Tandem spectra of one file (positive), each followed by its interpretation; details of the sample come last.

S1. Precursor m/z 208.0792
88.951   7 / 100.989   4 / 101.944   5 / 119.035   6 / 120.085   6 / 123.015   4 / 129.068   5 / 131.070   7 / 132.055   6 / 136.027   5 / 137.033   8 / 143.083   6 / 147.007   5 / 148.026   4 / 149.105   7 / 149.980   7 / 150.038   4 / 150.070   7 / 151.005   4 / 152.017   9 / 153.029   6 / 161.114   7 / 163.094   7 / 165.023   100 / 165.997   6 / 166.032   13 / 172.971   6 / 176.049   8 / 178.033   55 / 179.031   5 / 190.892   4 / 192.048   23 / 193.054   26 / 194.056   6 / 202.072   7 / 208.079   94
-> Tentative composition C11H14NOS+. A better scan would help confirm this. Retention time: 328 s.

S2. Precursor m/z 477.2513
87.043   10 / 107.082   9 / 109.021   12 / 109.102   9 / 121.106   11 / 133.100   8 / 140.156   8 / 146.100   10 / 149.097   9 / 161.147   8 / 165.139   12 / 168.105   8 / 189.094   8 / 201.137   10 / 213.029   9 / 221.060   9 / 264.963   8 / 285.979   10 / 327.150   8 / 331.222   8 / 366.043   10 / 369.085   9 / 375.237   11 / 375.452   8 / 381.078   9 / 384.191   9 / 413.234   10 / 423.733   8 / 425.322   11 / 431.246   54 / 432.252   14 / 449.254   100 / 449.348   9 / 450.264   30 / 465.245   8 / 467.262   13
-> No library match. No confident formula. Neutral losses: CH2O2 to 431.246. Small ions: 165.139 C10H17N2+, 133.100 C10H13+, 87.043 C4H7O2+. Retention time: 340 s.

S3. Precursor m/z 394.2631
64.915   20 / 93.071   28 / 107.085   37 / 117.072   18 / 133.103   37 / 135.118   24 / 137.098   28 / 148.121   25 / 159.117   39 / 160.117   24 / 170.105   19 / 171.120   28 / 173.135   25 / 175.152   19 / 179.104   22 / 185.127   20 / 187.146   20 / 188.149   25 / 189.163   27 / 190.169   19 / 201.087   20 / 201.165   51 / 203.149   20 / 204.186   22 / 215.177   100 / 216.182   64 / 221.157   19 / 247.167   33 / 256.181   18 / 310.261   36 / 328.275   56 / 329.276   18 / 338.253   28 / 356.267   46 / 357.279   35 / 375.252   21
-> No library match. No confident formula. Small ions: 159.117 C12H15+, 135.118 C10H15+, 107.085 C8H11+, 93.071 C7H9+. Retention time: 337 s.

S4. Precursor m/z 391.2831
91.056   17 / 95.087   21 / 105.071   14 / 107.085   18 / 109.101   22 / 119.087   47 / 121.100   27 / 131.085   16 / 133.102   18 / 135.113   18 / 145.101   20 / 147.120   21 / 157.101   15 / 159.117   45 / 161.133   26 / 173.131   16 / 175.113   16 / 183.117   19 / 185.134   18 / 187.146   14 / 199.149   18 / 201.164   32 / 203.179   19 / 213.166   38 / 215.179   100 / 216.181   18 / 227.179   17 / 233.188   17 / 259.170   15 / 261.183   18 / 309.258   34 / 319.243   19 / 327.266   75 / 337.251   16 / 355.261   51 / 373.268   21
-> Ion formula C24H39O4+; adduct and structure open. A better scan would help confirm this. Retention time: 338 s.

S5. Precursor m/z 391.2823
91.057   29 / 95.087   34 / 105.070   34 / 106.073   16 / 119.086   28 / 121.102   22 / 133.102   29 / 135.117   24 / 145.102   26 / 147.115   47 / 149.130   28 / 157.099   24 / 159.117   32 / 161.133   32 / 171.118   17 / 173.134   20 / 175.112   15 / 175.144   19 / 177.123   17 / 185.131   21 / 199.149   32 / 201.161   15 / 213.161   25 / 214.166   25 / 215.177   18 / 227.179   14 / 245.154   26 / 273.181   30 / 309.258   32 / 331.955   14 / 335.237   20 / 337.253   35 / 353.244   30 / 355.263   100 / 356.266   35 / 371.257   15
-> Tentative composition C24H39O4+. Retention time: 293 s.

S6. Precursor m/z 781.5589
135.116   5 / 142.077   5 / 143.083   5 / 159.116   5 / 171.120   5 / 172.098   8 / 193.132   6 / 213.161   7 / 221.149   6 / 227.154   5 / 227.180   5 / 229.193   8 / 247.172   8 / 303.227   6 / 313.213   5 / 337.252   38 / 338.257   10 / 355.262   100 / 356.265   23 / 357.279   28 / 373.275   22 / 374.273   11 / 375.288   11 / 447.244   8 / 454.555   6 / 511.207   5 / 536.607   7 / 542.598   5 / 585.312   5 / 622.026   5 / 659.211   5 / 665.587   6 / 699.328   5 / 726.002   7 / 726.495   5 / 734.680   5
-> Ion formula C48H77O8+; adduct and structure open. A better scan would help confirm this. Estimated probability 0.96. Retention time: 349 s.
Peaks:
- 227.180: C17H23+
- 337.252: C24H33O+
- 355.262: C24H35O2+
- 357.279: C24H37O2+
- 373.275: C24H37O3+
- 375.288: C24H39O3+
- 665.587: C45H77O3+

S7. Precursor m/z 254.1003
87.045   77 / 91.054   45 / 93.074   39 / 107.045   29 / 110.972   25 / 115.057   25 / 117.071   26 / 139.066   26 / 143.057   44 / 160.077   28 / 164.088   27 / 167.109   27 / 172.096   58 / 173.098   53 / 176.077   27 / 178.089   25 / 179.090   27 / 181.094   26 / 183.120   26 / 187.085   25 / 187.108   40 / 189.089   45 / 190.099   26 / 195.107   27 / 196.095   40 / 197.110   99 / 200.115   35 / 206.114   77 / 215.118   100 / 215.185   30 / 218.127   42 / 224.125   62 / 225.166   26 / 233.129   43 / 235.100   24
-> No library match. No confident formula. Small ions: 91.054 C7H7+, 87.045 C4H7O2+. Retention time: 345 s.

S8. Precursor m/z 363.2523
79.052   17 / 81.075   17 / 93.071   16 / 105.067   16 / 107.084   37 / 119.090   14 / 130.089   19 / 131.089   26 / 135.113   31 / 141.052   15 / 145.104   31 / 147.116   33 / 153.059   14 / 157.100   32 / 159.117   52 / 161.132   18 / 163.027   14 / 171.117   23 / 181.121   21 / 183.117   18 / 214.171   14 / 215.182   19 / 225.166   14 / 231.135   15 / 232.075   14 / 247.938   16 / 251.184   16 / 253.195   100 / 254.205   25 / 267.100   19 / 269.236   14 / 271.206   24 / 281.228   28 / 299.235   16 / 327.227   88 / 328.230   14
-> Ion C22H35O4+, likely [M+H]+ of C22H34O4; structure open. Retention time: 274 s.

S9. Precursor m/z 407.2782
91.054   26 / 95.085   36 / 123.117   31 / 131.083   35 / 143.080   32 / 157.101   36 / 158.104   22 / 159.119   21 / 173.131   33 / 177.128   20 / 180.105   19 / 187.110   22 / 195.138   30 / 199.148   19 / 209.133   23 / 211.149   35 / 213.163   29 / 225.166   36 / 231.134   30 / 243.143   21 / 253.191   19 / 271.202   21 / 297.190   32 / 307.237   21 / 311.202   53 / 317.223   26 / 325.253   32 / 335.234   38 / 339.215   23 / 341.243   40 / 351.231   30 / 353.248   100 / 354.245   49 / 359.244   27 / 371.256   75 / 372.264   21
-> Ion formula C24H39O5+; adduct and structure open. Retention time: 290 s.

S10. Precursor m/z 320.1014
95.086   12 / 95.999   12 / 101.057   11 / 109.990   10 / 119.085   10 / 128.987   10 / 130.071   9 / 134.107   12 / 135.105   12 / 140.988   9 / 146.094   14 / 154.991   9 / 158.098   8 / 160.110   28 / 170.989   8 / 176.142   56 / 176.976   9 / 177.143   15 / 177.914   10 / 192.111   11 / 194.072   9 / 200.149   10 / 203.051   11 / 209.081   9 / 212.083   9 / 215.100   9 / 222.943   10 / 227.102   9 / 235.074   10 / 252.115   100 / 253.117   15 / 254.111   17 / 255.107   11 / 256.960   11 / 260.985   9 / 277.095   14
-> Ion C15H20ClNNaO3+, likely [M+Na]+ of C15H20ClNO3; structure open. A better scan would help confirm this. Estimated probability 0.75. Retention time: 359 s.
Peaks:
- 95.086: C7H11+
- 119.085: C9H11+
- 135.105: C9H13N+•
- 146.094: C8H13NNa+
- 160.110: C9H15NNa+
- 194.072: C11H13ClN+
- 212.083: C11H15ClNO+
- 252.115: C14H19ClNO+
- 277.095: C14H19ClNaO2+

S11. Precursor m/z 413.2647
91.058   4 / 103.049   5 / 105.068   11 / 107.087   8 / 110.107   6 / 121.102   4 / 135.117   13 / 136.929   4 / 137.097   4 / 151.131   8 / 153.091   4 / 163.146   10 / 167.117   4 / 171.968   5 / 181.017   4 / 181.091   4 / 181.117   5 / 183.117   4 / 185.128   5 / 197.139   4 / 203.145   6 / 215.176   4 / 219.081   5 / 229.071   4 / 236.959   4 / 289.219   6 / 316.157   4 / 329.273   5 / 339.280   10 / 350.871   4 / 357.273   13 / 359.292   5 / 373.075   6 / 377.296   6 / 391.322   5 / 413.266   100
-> Tentative composition C24H38NaO4+. A better scan would help confirm this. Retention time: 343 s.

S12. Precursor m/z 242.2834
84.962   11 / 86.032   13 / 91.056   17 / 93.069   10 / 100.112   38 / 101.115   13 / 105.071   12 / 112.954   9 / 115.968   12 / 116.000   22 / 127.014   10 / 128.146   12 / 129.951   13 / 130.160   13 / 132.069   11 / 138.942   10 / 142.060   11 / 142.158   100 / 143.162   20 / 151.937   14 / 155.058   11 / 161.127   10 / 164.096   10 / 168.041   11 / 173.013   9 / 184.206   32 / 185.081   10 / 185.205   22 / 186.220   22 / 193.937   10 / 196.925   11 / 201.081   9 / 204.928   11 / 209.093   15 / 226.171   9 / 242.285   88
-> [M]+ of C16H36N; best candidate, uncertain: Tetrabutylammonium, CCCC[N+](CCCC)(CCCC)CCCC. Much of the strong signal is not assigned to this ion. Retention time: 306 s.

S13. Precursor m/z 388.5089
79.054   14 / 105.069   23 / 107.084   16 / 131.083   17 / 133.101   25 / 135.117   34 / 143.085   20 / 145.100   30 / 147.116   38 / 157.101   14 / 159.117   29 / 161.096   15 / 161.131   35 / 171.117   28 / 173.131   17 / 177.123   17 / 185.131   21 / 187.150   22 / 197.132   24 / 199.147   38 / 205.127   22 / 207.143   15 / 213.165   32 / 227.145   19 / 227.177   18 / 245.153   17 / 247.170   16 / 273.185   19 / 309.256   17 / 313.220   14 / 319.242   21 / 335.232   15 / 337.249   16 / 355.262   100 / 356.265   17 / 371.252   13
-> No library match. No confident formula. Small ions: 171.117 C13H15+, 159.117 C12H15+, 157.101 C12H13+, 147.116 C11H15+, 143.085 C11H11+, 135.117 C10H15+, 133.101 C10H13+, 105.069 C8H9+, 79.054 C6H7+. Retention time: 294 s.

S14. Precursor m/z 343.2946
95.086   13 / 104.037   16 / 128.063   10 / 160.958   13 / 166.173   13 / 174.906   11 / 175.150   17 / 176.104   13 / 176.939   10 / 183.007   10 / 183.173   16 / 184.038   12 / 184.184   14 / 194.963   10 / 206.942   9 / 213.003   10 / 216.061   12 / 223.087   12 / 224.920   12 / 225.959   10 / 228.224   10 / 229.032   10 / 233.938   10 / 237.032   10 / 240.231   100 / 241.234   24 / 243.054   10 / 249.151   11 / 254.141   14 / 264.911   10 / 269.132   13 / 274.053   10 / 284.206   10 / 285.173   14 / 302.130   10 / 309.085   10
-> Tentative composition C19H39N2O3+. Much of the strong signal is not assigned to this ion. Retention time: 325 s.

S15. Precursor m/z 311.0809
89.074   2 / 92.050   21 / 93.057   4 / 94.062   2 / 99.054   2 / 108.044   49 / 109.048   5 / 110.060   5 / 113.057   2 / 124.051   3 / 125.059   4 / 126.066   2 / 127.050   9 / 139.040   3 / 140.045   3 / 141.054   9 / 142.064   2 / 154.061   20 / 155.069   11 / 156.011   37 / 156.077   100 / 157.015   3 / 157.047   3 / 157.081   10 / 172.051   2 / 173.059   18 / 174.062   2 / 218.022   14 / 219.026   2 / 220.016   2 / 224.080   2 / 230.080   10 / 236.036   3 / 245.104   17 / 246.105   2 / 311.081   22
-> Likely Sulfadimethoxine, COc1cc(NS(=O)(=O)c2ccc(N)cc2)nc(OC)n1 (C12H14N4O4S, [M+H]+). Class: Benzene and substituted derivatives. Estimated probability 0.78. Retention time: 258 s.
Chance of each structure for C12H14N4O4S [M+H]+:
- Sulfadimethoxine, COc1cc(NS(=O)(=O)c2ccc(N)cc2)nc(OC)n1: 0.78
- sulphamoprine, COc1cc(OC)nc(NS(=O)(=O)c2ccc(N)cc2)n1: 0.09
- Sulfadoxine, COc1ncnc(NS(=O)(=O)c2ccc(N)cc2)c1OC: 0.05
- not listed: 0.08
Peaks:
- 92.050: C6H6N+
- 108.044: C6H6NO+
- 110.060: C6H8NO+
- 127.050: C5H7N2O2+
- 141.054: C7H9O3+
- 154.061: C6H8N3O2+
- 155.069: C6H9N3O2+•
- 156.011: C6H6NO2S+
- 156.077: C6H10N3O2+
- 230.080: C11H10N4O2+•
- 245.104: C12H13N4O2+
- 311.081: C12H15N4O4S+ (precursor)

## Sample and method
Species: Rattus norvegicus
Instrument: maXis
Preparation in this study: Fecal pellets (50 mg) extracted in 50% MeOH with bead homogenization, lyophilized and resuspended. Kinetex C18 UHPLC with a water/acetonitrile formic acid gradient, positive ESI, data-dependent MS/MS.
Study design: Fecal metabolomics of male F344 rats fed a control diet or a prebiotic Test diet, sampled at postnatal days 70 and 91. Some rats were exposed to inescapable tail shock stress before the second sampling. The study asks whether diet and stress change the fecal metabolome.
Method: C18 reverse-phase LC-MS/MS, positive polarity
Material: feces
Data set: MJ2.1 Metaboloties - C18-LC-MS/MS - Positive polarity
